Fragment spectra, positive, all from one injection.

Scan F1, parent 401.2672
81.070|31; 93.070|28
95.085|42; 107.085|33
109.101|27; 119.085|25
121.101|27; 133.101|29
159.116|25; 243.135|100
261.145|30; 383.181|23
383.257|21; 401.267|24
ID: Losses from the precursor: H2O to 383.257. Main product ions: 133.101 C10H13+, 109.101 C8H13+, 107.085 C8H11+, 95.085 C7H11+, 93.070 C7H9+, 81.070 C6H9+. The ion is C25H37O4+. Confidence 1.00. It comes off at 252 s.

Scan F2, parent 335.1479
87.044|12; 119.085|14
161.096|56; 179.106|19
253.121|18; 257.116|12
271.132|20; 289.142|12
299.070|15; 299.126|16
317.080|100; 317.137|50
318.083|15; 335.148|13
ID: Losses from the precursor: H2O to 317.137, 2 H2O to 299.126, CH2O2 to 289.142, CH2O2 + H2O to 271.132. Fragment formulas: 317.137 C18H21O5+, 161.096 C11H13O+. The ion is C18H23O6+. Confidence 0.99. It comes off at 252 s.

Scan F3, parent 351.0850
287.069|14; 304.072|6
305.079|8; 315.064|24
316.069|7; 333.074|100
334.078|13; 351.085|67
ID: Losses from the precursor: H2O to 333.074, 2 H2O to 315.064, CH2O2 + H2O to 287.069. Fragments: 333.074 C20H13O5+, 315.064 C20H11O4+. C20H15O6+; most likely C20H14O6 as [M+H]+. No structure assigned. Confidence 0.90. It comes off at 252 s.
Chance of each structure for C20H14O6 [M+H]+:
  Stemphyltoxin II, O=C1CCC2(O)c3c(ccc(O)c31)-c1ccc(O)c3c1C2C1OC1C3=O 0.10
  O=C1C=Cc2c3c4c(c(O)ccc4c4ccc(O)c1c24)C(O)C(O)C3O 0.09
  Alteichin, O=C1CC(O)C2c3c(ccc(O)c31)-c1ccc(O)c3c1C2(O)C=CC3=O 0.04
  none of these 0.77

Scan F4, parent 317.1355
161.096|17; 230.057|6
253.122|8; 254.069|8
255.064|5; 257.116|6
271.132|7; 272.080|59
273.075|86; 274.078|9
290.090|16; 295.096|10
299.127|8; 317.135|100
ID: The ion is C16H22NaO5+. This ion alone may not settle the call. It comes off at 253 s.

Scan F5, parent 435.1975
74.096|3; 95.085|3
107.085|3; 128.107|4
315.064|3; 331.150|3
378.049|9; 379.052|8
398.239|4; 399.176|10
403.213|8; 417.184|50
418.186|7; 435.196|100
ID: Losses from the precursor: 2 H2O to 399.176. The ion is C21H32NaO8+. This scan alone may not settle the call. It comes off at 253 s.

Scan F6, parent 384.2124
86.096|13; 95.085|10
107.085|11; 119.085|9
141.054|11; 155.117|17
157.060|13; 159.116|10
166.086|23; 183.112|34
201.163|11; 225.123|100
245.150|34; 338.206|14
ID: Losses from the precursor: CH2O2 to 338.206. Low-mass fragments fit 157.060 C6H9N2O3+, 155.117 C8H15N2O+, 86.096 C5H12N+. No formula scored well. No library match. It comes off at 253 s.

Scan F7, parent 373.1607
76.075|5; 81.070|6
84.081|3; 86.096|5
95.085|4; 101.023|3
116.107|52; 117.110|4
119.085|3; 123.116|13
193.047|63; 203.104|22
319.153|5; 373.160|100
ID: Fragment formulas: 203.104 C11H16NaO2+, 193.047 C8H10NaO4+. C19H26NaO6+; most likely C19H26O6 as [M+Na]+. No structure assigned. Confidence 0.83. It comes off at 254 s.

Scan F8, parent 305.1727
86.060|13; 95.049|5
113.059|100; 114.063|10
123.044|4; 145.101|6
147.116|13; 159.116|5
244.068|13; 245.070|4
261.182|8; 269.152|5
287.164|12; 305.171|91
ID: Low-mass fragments fit 147.116 C11H15+, 113.059 C6H9O2+, 86.060 C4H8NO+. Formula candidates: C13H26ClN4O2+ (score 0.09, explains 73%). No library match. It comes off at 254 s.

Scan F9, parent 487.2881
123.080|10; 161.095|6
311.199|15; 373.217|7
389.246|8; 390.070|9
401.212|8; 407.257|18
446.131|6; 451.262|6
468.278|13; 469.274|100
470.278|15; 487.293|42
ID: Low-mass fragments fit 123.080 C8H11O+. No formula scored well. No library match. It comes off at 255 s.

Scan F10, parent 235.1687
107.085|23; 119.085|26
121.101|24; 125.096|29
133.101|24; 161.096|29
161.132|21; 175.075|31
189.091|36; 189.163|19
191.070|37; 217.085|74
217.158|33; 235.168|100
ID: Losses from the precursor: H2O to 217.158, CH2O2 to 189.163. Main product ions: 217.158 C15H21O+, 161.096 C11H13O+. The ion is C15H23O2+. Confidence 1.00. It comes off at 256 s.
Chance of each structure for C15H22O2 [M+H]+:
  Valerenic acid, CC(=CC1CCC(C)C2CCC(C)=C12)C(=O)O 0.11
  none of these 0.89

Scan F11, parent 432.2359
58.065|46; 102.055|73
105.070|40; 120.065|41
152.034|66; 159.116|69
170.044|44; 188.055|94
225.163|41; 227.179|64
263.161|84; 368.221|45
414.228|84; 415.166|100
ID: Ion formula probably C24H34NO6+. This scan alone may not settle the call. Confidence 0.75. It comes off at 257 s.

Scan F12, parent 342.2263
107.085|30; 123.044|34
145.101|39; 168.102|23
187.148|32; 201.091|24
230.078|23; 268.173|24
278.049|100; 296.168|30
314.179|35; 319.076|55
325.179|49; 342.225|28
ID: The ion is C18H32NO5+. This scan alone may not settle the call. It comes off at 257 s.

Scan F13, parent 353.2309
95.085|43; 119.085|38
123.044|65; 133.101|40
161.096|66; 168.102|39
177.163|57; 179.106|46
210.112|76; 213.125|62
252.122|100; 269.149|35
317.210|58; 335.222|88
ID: Losses from the precursor: 2 H2O to 317.210. Fragments: 317.210 C20H29O3+, 179.106 C11H15O2+, 177.163 C13H21+, 161.096 C11H13O+, 123.044 C7H7O2+, 95.085 C7H11+. The ion is C20H33O5+. Confidence 0.91. It comes off at 257 s.

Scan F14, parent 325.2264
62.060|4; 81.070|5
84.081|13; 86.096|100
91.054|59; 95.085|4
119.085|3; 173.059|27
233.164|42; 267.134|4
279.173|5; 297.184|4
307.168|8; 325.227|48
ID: Likely Denatonium, CC[N+](CC)(CC(=O)Nc1c(C)cccc1C)Cc1ccccc1 (C21H29N2O, [M]+). Class: Carboxylic acids and derivatives. Confidence 0.86. It comes off at 257 s.
Chance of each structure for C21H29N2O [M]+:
  Denatonium, CC[N+](CC)(CC(=O)Nc1c(C)cccc1C)Cc1ccccc1 0.86
  none of these 0.14

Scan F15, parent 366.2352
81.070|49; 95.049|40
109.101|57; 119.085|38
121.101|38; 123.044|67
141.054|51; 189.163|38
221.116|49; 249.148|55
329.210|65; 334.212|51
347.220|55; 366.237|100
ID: Ion formula probably C21H33O5+. The selected precursor is its M+1 isotope peak. Confidence 0.61. It comes off at 259 s.

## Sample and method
Species: Alternaria
Instrument: Q Exactive
This injection: method: C18 reverse phase, positive ESI, Q Exactive; material: fungal culture extract; extract: ethyl acetate; time: 3 weeks
Project: Chemical and Genetic Fungal Diversity
